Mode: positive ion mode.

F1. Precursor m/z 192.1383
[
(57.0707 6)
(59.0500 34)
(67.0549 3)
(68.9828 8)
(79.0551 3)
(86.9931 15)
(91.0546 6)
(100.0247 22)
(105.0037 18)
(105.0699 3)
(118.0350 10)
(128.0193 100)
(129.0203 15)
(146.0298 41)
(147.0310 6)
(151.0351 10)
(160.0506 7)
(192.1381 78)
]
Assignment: Best ion formula, uncertain: C12H18NO+. This spectrum alone may not be enough to confirm it. Much of the strong signal is not assigned to this ion. Eluted at 14.8 min.

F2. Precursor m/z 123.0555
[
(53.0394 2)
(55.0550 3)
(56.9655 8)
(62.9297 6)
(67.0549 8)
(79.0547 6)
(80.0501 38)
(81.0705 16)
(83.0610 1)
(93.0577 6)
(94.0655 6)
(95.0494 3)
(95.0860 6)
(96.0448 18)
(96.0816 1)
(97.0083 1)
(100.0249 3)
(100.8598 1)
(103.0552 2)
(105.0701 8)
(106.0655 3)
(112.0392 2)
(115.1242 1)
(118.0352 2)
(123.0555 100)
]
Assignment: [M+H]+ of C6H6N2O; probably Nicotinamide, NC(=O)c1cccnc1 or a near isomer. Eluted at 14.8 min.
Peak formulas, by exact mass: 53.0394 = C4H5+ loss of C2H2N2O | 55.0550 = C4H7+ loss of C2N2O | 67.0549 = C5H7+ loss of CN2O | 80.0501 = C5H6N+ loss of HNCO | 96.0448 = C5H6NO+ loss of HCN | 123.0555 = C6H7N2O+ precursor
Ranked candidates for C6H6N2O [M+H]+: Nicotinamide, NC(=O)c1cccnc1, p=0.45 | something else, p=0.55

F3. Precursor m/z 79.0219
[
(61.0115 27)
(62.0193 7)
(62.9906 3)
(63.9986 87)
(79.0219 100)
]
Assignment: Best ion formula, uncertain: C2H7OS+. Eluted at 14.8 min.
Peak formulas, by exact mass: 61.0115 = C2H5S+ loss of H2O | 79.0219 = C2H7OS+ precursor
Ranked candidates for C2H6OS [M+H]+: Dimethyl sulfoxide, C[S+](C)[O-], p=0.20 | 2-Mercaptoethanol, OCCS, p=0.04 | something else, p=0.76

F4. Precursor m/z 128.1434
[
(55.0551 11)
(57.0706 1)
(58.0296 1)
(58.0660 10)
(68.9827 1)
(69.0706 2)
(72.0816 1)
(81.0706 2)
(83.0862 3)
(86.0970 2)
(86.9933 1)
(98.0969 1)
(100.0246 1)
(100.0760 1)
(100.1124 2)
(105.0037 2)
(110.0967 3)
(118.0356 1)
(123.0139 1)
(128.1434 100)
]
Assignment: Ion C8H18N+, likely [M+H]+ of C8H17N; structure open. Eluted at 14.8 min.
Peak formulas, by exact mass: 55.0551 = C4H7+ loss of C4H11N | 57.0706 = C4H9+ loss of C4H9N | 58.0660 = C3H8N+ loss of C5H10 | 69.0706 = C5H9+ loss of C3H9N | 72.0816 = C4H10N+ loss of C4H8 | 83.0862 = C6H11+ loss of C2H7N | 86.0970 = C5H12N+ loss of C3H6 | 98.0969 = C6H12N+ loss of C2H6 | 100.1124 = C6H14N+ loss of C2H4 | 128.1434 = C8H18N+ precursor
Ranked candidates for C8H17N [M+H]+: N-ethylhex-2-en-1-amine, CCCC=CCNCC, p=0.21 | N-Ethyl-hexahydro-1H-azepine, CCN1CCCCCC1, p=0.05 | N-Ethylcyclohexylamine, CCNC1CCCCC1, p=0.03 | something else, p=0.71

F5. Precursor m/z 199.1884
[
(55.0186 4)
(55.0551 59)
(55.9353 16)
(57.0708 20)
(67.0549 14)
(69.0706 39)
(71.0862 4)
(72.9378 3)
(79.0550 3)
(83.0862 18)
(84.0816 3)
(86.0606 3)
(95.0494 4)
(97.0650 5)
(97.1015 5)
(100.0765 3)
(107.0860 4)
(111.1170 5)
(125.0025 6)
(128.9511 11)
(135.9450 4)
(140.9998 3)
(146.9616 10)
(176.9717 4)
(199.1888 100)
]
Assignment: Not annotated. Eluted at 14.8 min.

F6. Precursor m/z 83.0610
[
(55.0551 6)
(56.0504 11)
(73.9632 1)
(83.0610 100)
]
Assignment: Ion C4H7N2+, likely [M+H]+ of C4H6N2; structure open. Eluted at 14.8 min.
Peak formulas, by exact mass: 56.0504 = C3H6N+ loss of HCN | 83.0610 = C4H7N2+ precursor
Ranked candidates for C4H6N2 [M+H]+: Fomepizole, Cc1cn[nH]c1, p=0.07 | 2-Methylimidazole, Cc1ncc[nH]1, p=0.03 | something else, p=0.90

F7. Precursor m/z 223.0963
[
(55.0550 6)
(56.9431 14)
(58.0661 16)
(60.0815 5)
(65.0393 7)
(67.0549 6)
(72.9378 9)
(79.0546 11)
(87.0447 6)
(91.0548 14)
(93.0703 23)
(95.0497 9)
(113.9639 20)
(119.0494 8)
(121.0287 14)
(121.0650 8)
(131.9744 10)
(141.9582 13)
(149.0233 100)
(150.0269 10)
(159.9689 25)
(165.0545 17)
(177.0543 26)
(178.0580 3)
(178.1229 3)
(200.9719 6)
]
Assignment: [M+H]+ of C12H14O4; a weak lead is Diethyl phthalate, CCOC(=O)c1ccccc1C(=O)OCC or something close to it. Eluted at 14.9 min.
Peak formulas, by exact mass: 55.0550 = C4H7+ | 65.0393 = C5H5+ | 67.0549 = C5H7+ | 79.0546 = C6H7+ | 87.0447 = C4H7O2+ | 91.0548 = C7H7+ | 93.0703 = C7H9+ | 95.0497 = C6H7O+ | 119.0494 = C8H7O+ | 121.0287 = C7H5O2+ | 121.0650 = C8H9O+ | 149.0233 = C8H5O3+ loss of C4H10O | 165.0545 = C9H9O3+ loss of C3H6O | 177.0543 = C10H9O3+ loss of C2H6O
Ranked candidates for C12H14O4 [M+H]+: Diethyl phthalate, CCOC(=O)c1ccccc1C(=O)OCC, p=0.30 | 2,2-diethoxy-1-benzofuran-3-one, CCOC1(OCC)Oc2ccccc2C1=O, p=0.04 | something else, p=0.66

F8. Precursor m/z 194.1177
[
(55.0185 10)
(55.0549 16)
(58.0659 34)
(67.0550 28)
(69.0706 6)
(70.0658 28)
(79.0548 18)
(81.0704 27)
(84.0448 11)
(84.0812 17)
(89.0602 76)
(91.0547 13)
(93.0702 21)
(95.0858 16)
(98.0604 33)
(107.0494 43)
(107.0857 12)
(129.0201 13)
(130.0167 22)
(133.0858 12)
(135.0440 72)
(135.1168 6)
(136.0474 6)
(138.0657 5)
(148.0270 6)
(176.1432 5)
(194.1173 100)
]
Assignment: Best ion formula, uncertain: C11H16NO2+. Eluted at 15.0 min.
Peak formulas, by exact mass: 55.0185 = C3H3O+ | 55.0549 = C4H7+ | 58.0659 = C3H8N+ | 67.0550 = C5H7+ | 69.0706 = C5H9+ | 70.0658 = C4H8N+ | 79.0548 = C6H7+ | 81.0704 = C6H9+ | 84.0448 = C4H6NO+ | 84.0812 = C5H10N+ | 91.0547 = C7H7+ | 93.0702 = C7H9+ | 95.0858 = C7H11+ loss of C4H5NO2 | 98.0604 = C5H8NO+ loss of C6H8O | 107.0494 = C7H7O+ loss of C4H9NO | 107.0857 = C8H11+ loss of C3H5NO2 | 135.0440 = C8H7O2+ loss of C3H9N | 135.1168 = C10H15+ loss of CHNO2 | 194.1173 = C11H16NO2+ precursor

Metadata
Species named by the depositors: Water
Method: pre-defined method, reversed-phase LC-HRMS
Material: drinking water passive sampler extract
Tags: Network
